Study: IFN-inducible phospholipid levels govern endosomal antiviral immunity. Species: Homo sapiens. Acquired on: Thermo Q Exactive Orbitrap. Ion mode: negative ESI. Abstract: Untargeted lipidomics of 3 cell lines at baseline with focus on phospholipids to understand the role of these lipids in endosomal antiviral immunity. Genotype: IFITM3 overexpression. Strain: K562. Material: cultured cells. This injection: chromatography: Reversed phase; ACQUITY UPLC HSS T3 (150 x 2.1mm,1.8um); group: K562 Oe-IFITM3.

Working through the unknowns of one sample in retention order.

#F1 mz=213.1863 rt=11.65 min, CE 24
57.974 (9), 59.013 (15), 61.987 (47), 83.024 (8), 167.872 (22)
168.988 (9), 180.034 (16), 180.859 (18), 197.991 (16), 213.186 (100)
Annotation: No confident match or formula. The spectrum may be mixed.

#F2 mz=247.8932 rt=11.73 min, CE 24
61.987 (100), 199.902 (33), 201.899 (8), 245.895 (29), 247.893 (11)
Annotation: Reads as inorganic or metal-containing ion. Estimated probability 0.80.

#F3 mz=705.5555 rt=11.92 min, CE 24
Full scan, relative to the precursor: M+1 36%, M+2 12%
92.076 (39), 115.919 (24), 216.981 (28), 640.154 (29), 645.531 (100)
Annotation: Losses from the precursor: C2H4O2 to 645.531. Candidate ion formulas, none certain: C38H78N2O7P- (score 0.10, explains 68%).

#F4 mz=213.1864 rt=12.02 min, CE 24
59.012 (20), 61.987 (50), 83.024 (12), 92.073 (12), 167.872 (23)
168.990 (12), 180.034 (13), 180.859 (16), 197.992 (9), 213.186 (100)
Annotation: Unknown. The spectrum may be mixed.

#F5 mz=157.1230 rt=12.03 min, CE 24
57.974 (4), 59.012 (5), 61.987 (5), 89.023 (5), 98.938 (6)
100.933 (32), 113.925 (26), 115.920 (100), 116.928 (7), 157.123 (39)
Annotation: Tentative composition C9H17O2-. Some main peaks are unassigned, so the spectrum may be mixed. The spectrum may be mixed.

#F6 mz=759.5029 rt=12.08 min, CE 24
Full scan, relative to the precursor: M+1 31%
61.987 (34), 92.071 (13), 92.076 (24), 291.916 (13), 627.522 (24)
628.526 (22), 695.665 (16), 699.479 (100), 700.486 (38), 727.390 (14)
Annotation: Losses from the precursor: C2H4O2 to 699.479.

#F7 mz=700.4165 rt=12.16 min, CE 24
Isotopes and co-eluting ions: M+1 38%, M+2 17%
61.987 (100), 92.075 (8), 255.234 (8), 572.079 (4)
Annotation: Candidate ion formulas, none certain: C36H63NO10P- (score 0.37, explains 91%).

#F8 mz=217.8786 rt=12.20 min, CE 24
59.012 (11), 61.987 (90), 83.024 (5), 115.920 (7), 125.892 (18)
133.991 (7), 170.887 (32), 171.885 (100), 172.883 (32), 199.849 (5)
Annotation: Reads as inorganic or metal-containing ion. Estimated probability 0.80.

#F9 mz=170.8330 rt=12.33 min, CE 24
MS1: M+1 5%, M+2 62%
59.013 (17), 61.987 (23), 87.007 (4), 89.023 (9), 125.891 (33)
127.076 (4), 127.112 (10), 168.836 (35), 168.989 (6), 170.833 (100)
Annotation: Unassigned.

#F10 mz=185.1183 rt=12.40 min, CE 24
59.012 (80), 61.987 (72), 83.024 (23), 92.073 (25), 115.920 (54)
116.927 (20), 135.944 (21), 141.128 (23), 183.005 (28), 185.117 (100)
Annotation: Not annotated. The spectrum may be mixed.

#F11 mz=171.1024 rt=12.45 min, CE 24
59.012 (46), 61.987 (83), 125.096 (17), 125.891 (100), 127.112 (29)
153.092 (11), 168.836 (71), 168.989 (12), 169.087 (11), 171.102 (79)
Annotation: Unassigned. The spectrum may be mixed.

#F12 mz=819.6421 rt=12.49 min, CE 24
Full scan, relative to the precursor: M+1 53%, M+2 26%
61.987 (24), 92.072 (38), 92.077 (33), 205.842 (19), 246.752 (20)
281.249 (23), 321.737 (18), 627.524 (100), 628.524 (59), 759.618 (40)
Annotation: Losses from the precursor: C2H4O2 to 759.618.

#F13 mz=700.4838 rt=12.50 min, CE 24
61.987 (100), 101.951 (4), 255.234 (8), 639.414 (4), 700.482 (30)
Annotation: Candidate ion formulas, none certain: C41H66NO8- (score 0.10, explains 66%). The spectrum may be mixed.

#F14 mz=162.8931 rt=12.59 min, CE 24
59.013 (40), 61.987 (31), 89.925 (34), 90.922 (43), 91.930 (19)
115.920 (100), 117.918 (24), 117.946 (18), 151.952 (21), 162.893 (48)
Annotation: Reads as inorganic or metal-containing ion. Estimated probability 0.80.

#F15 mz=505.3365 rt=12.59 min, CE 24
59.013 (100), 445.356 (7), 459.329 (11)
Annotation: Unassigned. The spectrum may be mixed.

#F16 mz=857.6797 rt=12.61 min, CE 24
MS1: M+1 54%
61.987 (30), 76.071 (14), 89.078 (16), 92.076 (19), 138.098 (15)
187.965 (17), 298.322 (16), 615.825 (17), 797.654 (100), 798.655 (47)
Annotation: Tentative composition C48H94N2O8P-. Estimated probability 0.74.
Peak formulas, by exact mass: 797.654: C46H90N2O6P- (loss of C2H4O2)

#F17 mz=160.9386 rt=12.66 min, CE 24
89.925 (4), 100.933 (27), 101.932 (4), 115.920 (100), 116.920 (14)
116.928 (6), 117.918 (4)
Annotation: Reads as inorganic or metal-containing ion. Estimated probability 0.80. The spectrum may be mixed.

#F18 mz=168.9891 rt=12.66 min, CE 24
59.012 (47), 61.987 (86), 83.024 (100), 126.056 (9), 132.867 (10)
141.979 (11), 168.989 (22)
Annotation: No annotation. The spectrum may be mixed.

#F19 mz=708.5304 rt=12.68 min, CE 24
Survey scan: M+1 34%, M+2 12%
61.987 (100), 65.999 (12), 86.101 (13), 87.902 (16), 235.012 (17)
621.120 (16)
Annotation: Candidate ion formulas, none certain: C37H74NO11- (score 0.16, explains 60%).

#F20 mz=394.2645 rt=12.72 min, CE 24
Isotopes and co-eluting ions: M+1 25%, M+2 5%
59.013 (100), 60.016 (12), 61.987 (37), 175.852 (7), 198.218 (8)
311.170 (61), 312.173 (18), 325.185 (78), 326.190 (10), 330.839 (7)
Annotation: Candidate ion formulas, none certain: C19H40NO5S- (score 0.13, explains 36%).

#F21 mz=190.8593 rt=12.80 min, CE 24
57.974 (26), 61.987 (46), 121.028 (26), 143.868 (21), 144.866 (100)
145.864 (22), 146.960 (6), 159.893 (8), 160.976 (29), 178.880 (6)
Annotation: Reads as inorganic or metal-containing ion. Estimated probability 0.80.

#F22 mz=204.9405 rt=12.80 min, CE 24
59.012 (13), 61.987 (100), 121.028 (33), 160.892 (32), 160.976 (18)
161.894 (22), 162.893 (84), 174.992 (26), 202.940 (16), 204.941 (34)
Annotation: Reads as inorganic or metal-containing ion. Estimated probability 0.80.

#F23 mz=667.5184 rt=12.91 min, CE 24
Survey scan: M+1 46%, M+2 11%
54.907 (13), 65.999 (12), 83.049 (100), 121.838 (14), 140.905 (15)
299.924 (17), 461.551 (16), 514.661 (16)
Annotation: Reads as inorganic or metal-containing ion. Estimated probability 0.65.

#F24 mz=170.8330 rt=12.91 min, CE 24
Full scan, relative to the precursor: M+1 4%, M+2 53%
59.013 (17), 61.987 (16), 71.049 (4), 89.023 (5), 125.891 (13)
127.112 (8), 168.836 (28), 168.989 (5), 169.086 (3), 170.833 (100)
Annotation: Not annotated.

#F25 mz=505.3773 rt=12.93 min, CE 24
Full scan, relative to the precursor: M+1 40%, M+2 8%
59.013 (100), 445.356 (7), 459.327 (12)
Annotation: Candidate ion formulas, none certain: C28H49N4O4- (score 0.10, explains 78%).

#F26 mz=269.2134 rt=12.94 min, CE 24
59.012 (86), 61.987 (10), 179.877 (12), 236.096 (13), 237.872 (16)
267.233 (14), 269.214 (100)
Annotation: Candidate ion formulas, none certain: C16H29O3- (score 0.29, explains 34%). The spectrum may be mixed.

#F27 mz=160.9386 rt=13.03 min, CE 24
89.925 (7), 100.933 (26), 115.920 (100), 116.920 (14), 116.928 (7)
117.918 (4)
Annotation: Reads as inorganic or metal-containing ion. Estimated probability 0.80. The spectrum may be mixed.

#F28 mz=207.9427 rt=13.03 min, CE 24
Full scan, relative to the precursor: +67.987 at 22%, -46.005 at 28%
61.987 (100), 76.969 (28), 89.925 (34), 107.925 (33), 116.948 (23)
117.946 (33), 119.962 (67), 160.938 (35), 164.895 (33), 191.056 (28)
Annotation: Reads as inorganic or metal-containing ion. Estimated probability 0.80.

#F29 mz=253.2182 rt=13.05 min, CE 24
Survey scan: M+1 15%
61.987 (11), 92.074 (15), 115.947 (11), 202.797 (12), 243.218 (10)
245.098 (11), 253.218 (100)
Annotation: Composition C16H29O2-; not identified further. May be an in-source fragment.

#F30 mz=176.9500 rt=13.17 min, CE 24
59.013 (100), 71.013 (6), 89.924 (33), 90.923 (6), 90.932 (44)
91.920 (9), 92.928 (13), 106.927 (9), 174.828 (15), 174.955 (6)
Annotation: Reads as inorganic or metal-containing ion. Estimated probability 0.80. The spectrum may be mixed.
